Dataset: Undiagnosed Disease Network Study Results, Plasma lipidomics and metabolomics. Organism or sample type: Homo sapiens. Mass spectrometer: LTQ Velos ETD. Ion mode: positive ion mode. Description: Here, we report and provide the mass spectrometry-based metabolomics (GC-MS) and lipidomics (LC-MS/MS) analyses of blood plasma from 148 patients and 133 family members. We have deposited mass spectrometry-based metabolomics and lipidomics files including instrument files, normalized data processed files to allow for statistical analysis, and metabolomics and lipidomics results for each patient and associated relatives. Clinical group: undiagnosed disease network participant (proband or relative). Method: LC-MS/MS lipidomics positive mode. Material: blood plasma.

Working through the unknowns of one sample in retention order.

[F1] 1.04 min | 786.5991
184.1100 (1000) <C6H19NO3P+>;
185.0782 (36);
429.2341 (45);
445.2567 (31);
482.1398 (28);
593.0295 (30);
601.9046 (87);
603.4751 (75) <C34H68O6P+ (C10H17NO2 lost)>;
616.9088 (32);
647.1030 (46);
691.0839 (41);
698.5548 (57);
701.1915 (37);
702.0572 (124);
703.8727 (65);
705.0099 (126);
726.8154 (103);
727.8220 (60);
743.0171 (64);
755.1885 (44);
769.4100 (101);
770.1964 (46)
-> Tentative composition C44H85NO8P+. Class: Glycerophospholipids. Confidence 0.56.

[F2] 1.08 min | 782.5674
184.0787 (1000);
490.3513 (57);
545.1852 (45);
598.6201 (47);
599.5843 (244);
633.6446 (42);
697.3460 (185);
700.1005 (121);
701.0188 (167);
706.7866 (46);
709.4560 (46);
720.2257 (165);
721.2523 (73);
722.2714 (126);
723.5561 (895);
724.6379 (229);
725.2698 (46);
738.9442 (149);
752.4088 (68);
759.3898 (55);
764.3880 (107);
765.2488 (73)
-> Tentative composition C44H81NO8P+. Much of the strong signal is not assigned to this ion.

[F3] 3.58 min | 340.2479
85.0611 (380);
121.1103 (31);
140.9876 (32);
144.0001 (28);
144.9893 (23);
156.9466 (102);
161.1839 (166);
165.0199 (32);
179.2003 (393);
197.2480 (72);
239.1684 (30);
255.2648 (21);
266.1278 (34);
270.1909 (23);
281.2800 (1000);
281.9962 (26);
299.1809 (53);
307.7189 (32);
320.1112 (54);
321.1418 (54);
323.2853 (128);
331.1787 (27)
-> Tentative composition C19H34NO4+. A better scan would help confirm this. Much of the strong signal is not assigned to this ion.

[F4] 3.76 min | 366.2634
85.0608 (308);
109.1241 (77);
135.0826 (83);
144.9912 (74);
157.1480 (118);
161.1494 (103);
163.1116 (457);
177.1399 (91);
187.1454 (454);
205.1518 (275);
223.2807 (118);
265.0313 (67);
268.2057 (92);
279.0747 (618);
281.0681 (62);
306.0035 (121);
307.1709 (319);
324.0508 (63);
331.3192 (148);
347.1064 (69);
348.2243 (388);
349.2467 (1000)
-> Tentative composition C21H36NO4+. A better scan would help confirm this. Much of the strong signal is not assigned to this ion.

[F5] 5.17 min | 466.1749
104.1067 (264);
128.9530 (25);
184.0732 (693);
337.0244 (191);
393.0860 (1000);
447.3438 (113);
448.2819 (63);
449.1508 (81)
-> Candidate ion formulas, none certain: C28H24N3O4+, score 0.81. If right, neutral C28H23N3O4, [M+H]+. Assuming C28H24N3O4+: fragment formulas: 449.1508 C28H21N2O4+, 393.0860 C24H13N2O4+.

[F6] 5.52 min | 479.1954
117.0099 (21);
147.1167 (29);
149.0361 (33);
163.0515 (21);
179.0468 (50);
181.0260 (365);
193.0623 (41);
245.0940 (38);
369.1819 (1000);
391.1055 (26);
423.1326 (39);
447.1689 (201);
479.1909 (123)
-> Neutral losses: CH4O to 447.1689. Candidate ion formulas, none certain: C21H37O8P2+, score 0.12.

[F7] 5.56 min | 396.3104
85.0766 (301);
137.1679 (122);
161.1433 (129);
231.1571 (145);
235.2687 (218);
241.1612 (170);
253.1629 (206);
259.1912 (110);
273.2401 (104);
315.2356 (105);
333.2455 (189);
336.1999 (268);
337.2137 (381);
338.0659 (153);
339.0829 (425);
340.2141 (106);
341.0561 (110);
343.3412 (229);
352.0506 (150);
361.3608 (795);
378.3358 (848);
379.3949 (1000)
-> Tentative composition C23H42NO4+. A better scan would help confirm this. Much of the strong signal is not assigned to this ion.

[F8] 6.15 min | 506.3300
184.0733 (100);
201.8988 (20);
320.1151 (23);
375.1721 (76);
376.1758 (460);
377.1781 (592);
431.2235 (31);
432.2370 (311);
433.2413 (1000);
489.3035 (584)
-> Neutral losses: NH3 to 489.3035. Candidate ion formulas, none certain: C29H48NO4S+, score 0.08.

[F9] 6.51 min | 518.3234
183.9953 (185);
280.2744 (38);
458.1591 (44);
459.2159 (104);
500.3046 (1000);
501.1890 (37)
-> Ion formula C26H49NO7P+; adduct and structure open. A better scan would help confirm this. Much of the strong signal is not assigned to this ion.

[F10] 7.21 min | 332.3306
119.0854 (783) <C9H11+>;
212.2374 (213) <C14H30N+ (C9H12 lost)>;
214.2529 (40) <C14H32N+ (C9H10 lost)>;
332.3310 (1000) <C23H42N+ precursor>
-> [M]+ of C23H42N; probably dodecyl-[(4-ethylphenyl)methyl]-dimethylazanium, CCCCCCCCCCCC[N+](C)(C)Cc1ccc(CC)cc1 or a near isomer. Class: Benzene and substituted derivatives. Confidence 0.72.
Chance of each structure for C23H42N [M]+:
  72% dodecyl-[(4-ethylphenyl)methyl]-dimethylazanium, CCCCCCCCCCCC[N+](C)(C)Cc1ccc(CC)cc1
  28% none of these

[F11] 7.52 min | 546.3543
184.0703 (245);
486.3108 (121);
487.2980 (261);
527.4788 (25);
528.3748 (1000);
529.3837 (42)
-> Ion formula C28H53NO7P+; adduct and structure open. A better scan would help confirm this. Much of the strong signal is not assigned to this ion.

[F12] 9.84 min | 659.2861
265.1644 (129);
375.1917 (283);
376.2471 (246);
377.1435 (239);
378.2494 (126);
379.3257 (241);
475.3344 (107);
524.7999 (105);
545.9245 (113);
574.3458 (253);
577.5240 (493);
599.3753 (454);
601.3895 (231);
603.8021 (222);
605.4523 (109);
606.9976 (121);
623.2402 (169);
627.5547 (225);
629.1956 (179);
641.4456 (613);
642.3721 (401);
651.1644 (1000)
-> Tentative composition C33H50NaO8P2+. This ion alone may not settle the call.

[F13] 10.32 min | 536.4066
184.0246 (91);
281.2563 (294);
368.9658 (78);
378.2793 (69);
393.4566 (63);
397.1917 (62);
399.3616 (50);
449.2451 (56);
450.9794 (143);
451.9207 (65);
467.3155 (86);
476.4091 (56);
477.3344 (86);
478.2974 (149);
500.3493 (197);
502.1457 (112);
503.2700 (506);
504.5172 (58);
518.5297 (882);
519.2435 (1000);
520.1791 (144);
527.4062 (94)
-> Ion formula C28H59NO6P+; adduct and structure open. A better scan would help confirm this. Much of the strong signal is not assigned to this ion.

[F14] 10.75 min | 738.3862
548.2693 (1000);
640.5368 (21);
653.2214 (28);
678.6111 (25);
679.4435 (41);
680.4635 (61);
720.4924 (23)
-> [M+K]+ of C42H57N3O6, probably Antioxidant TH-1790, Cc1cc(C(C)(C)C)c(O)c(C)c1Cn1c(=O)n(Cc2c(C)cc(C(C)(C)C)c(O)c2C)c(=O)n(Cc2c(C)cc(C(C)(C)C)c(O)c2C)c1=O. This ion alone may not settle the call. Confidence 0.71.

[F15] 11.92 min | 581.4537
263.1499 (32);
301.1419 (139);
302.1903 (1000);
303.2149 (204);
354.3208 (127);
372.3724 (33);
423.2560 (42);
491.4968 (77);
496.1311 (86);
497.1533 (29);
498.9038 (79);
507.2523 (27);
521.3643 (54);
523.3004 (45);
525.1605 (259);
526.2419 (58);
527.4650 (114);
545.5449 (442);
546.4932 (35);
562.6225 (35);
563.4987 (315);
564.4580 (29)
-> Tentative composition C36H62NaO4+. This ion alone may not settle the call.

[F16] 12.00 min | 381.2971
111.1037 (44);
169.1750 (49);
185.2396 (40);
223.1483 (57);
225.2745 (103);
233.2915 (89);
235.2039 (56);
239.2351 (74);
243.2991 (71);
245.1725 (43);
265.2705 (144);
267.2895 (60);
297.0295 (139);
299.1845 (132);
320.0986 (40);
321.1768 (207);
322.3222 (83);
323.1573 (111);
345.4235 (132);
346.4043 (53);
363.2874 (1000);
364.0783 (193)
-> Neutral losses: H2O to 363.2874.

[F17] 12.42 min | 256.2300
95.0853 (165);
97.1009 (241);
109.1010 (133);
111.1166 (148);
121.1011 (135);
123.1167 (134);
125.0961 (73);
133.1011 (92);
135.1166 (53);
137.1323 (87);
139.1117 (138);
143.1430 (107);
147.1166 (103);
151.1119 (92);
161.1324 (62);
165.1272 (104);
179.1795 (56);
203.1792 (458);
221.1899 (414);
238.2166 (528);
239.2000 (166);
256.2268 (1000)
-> Unknown.

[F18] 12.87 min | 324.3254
95.0853 (47) <C7H11+>;
97.1010 (69) <C7H13+>;
100.0759 (23) <C5H10NO+>;
109.1011 (39) <C8H13+>;
111.1167 (55) <C8H15+>;
114.0914 (47) <C6H12NO+>;
121.1010 (35) <C9H13+>;
123.1167 (27) <C9H15+>;
128.1069 (31) <C7H14NO+ (C14H28 lost)>;
135.1169 (52) <C10H15+ (C11H27NO lost)>;
142.1227 (30) <C8H16NO+ (C13H26 lost)>;
149.1327 (48) <C11H17+ (C10H25NO lost)>;
163.1482 (37) <C12H19+ (C9H23NO lost)>;
209.1903 (104) <C14H25O+ (C7H17N lost)>;
226.2167 (26) <C14H28NO+ (C7H14 lost)>;
240.2325 (25) <C15H30NO+ (C6H12 lost)>;
254.2478 (30) <C16H32NO+ (C5H10 lost)>;
278.2841 (80) <C19H36N+ (C2H6O lost)>;
289.2888 (145) <C21H37+ (H2O + NH3 lost)>;
296.2950 (40) <C19H38NO+ (C2H4 lost)>;
307.2996 (149) <C21H39O+ (NH3 lost)>;
324.3258 (1000) <C21H42NO+ precursor>
-> Tentatively the lipid FA 21:1 amide (C21H41NO, [M+H]+). Confidence 0.70.

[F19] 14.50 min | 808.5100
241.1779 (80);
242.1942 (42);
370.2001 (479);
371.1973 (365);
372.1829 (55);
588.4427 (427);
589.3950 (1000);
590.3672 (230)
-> Tentative composition C48H69N3NaO6+. The selected precursor is its M+2 isotope peak. Confidence 0.51.

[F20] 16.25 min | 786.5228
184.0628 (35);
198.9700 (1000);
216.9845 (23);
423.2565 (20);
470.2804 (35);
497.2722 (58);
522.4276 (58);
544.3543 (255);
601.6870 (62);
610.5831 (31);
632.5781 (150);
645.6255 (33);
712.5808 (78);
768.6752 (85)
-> Tentative composition C40H78NNaO10P+. This ion alone may not settle the call.

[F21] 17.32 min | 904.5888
269.1330 (23);
277.1518 (31);
283.0901 (66);
300.1364 (26);
479.1625 (31);
492.4250 (31);
502.4282 (155);
503.3592 (32);
526.4083 (365) <C30H56NO6+>;
600.3365 (373);
623.5980 (135) <C40H79O4+>;
624.4509 (53);
627.5897 (189) <C39H79O5+>;
785.4838 (199) <C41H72NO11P+•>;
786.6365 (31);
792.4908 (33);
844.6029 (1000);
845.6027 (580);
846.9680 (38);
885.4395 (83);
886.9145 (128);
887.6830 (85)
-> Tentative composition C47H87NO13P+. Confidence 0.64.

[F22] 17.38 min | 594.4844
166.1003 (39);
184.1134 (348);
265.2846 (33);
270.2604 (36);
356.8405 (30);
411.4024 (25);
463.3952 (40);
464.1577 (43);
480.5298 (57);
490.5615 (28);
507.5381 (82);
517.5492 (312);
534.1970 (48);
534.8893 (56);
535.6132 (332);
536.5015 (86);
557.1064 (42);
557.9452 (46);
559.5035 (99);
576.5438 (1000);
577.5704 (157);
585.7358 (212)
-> Ion formula C32H69NO6P+; adduct and structure open. A better scan would help confirm this. Much of the strong signal is not assigned to this ion.
